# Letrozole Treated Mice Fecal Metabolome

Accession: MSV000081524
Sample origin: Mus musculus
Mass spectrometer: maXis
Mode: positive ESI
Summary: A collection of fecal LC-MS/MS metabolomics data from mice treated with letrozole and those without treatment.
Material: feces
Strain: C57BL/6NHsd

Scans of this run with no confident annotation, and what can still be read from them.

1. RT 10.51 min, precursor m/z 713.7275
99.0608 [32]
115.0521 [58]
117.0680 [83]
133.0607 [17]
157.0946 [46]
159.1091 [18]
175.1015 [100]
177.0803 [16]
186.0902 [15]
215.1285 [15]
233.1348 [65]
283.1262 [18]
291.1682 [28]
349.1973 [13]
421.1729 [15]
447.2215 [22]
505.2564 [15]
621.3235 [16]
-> Fragments with one fitting formula: 117.0680 C9H9+.

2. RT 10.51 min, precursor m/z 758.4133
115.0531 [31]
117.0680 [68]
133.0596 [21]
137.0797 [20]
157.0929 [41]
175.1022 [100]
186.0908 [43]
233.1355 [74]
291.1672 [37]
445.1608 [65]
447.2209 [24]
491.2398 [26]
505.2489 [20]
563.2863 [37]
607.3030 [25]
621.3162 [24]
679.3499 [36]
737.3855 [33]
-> Fragments with one fitting formula: 117.0680 C9H9+, 115.0531 C9H7+.

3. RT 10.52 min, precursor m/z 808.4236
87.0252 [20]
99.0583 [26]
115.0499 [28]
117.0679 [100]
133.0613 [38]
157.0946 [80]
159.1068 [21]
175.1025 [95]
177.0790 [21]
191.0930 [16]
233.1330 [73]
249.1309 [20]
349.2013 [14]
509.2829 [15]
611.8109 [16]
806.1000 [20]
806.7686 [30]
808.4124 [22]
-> Fragments with one fitting formula: 117.0679 C9H9+.

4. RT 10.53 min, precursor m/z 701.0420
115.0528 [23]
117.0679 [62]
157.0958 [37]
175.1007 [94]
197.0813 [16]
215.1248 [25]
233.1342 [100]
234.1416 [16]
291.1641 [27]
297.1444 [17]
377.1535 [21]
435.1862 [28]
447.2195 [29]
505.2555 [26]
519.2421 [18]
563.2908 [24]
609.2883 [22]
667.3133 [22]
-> Fragments with one fitting formula: 117.0679 C9H9+, 115.0528 C9H7+.

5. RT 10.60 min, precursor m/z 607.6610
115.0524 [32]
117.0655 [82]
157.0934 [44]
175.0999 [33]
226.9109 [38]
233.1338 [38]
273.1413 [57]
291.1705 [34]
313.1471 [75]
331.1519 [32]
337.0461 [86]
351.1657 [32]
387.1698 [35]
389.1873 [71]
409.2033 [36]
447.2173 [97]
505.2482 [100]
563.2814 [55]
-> Fragments with one fitting formula: 115.0524 C9H7+.

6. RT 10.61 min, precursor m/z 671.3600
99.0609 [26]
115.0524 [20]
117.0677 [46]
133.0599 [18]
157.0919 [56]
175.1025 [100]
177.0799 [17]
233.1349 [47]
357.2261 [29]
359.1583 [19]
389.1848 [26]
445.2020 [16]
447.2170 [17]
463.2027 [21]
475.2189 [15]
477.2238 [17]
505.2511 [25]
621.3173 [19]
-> Fragments with one fitting formula: 115.0524 C9H7+.

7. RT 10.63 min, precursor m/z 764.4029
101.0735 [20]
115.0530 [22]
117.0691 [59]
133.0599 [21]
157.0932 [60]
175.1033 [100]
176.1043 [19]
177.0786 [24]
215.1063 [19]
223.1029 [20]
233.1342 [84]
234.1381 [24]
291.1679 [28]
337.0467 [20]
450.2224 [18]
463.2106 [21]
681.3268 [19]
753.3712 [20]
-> Fragments with one fitting formula: 117.0691 C9H9+, 115.0530 C9H7+.

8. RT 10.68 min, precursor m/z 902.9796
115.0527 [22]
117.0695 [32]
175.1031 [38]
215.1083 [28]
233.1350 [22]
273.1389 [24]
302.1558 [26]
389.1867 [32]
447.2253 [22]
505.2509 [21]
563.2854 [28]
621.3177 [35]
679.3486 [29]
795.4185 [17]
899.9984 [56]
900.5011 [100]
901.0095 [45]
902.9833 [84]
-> Fragments with one fitting formula: 117.0695 C9H9+, 115.0527 C9H7+.

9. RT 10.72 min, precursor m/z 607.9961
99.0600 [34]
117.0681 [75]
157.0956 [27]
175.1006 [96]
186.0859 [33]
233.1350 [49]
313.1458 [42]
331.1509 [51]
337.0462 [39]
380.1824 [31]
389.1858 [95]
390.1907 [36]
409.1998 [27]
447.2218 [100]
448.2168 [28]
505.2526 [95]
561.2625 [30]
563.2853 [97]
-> Fragments with one fitting formula: 117.0681 C9H9+.

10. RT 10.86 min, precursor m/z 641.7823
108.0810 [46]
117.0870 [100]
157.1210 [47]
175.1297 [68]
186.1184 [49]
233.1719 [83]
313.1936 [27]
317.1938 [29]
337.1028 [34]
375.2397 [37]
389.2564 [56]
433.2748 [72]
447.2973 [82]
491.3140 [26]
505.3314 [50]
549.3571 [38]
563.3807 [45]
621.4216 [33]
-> Fragments with one fitting formula: 157.1210 C9H17O2+.

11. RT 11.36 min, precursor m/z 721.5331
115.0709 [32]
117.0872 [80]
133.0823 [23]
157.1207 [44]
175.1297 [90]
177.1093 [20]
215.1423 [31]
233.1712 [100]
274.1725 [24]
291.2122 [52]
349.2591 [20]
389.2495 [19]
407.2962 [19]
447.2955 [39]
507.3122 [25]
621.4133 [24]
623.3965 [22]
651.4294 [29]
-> Unassigned.

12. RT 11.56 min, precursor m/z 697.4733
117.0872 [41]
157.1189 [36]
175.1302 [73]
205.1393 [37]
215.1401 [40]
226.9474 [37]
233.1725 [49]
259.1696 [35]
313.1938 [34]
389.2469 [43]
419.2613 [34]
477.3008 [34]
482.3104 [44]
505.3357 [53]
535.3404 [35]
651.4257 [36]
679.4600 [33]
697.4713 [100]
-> Neutral losses: H2O to 679.4600, C2H6O to 651.4257.

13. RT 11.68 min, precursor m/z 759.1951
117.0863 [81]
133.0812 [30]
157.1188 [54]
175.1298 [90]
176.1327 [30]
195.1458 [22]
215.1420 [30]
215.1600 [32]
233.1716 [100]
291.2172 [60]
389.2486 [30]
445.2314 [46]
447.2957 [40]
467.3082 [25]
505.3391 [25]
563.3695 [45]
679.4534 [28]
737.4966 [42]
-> Unknown.

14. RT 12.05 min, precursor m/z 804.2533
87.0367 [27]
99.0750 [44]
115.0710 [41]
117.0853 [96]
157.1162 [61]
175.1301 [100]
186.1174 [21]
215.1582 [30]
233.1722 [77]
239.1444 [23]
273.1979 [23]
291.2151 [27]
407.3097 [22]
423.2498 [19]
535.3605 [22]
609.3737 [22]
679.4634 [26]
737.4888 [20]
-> Ion formula probably C34H46NO21+. A better scan would help confirm this. Much of the strong signal is not assigned to this ion.

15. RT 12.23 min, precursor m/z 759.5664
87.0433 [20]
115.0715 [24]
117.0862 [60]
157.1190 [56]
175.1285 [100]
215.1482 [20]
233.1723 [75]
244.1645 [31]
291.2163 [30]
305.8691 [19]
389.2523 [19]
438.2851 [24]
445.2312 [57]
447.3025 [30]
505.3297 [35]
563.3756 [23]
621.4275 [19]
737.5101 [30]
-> Fragments with one fitting formula: 87.0433 C4H7O2+.

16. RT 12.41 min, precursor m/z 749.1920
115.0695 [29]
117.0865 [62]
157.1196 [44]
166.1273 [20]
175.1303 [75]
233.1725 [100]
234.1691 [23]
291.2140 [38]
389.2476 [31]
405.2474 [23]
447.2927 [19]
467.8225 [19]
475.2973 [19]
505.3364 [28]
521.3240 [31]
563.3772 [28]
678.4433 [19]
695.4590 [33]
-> No annotation.

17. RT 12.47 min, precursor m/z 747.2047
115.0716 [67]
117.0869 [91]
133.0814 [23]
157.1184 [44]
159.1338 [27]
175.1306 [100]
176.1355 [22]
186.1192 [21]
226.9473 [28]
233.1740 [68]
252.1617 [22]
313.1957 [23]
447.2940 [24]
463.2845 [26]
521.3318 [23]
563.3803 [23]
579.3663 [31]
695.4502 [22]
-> Unassigned.

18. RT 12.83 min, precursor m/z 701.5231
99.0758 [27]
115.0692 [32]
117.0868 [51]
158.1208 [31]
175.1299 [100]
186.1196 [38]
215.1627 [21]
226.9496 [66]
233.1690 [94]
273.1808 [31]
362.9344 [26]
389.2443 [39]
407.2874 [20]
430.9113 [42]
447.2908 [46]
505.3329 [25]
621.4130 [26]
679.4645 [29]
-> No confident match or formula.

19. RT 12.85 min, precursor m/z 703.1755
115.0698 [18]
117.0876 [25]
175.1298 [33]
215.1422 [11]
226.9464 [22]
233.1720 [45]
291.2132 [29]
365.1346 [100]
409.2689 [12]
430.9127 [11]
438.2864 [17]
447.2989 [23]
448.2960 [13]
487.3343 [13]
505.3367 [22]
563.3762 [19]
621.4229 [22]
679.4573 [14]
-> No annotation.

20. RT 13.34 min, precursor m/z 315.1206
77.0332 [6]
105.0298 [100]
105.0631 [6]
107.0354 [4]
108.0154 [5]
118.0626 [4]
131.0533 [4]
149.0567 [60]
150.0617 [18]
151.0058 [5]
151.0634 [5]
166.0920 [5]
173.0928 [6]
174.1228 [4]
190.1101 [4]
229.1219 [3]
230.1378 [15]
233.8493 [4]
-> The ion is C18H19O5+. Much of the strong signal is not assigned to this ion.

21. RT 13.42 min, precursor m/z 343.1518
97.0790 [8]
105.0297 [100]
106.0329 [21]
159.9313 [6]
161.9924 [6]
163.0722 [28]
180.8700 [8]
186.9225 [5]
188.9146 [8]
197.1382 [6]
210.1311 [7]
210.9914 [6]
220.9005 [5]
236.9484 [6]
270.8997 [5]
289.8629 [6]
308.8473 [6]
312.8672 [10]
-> Ion formula probably C20H23O5+. Much of the strong signal is not assigned to this ion.

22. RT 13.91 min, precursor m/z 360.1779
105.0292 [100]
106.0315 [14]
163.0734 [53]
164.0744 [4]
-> Ion formula probably C20H26NO5+. This ion alone may not settle the call. Much of the strong signal is not assigned to this ion.
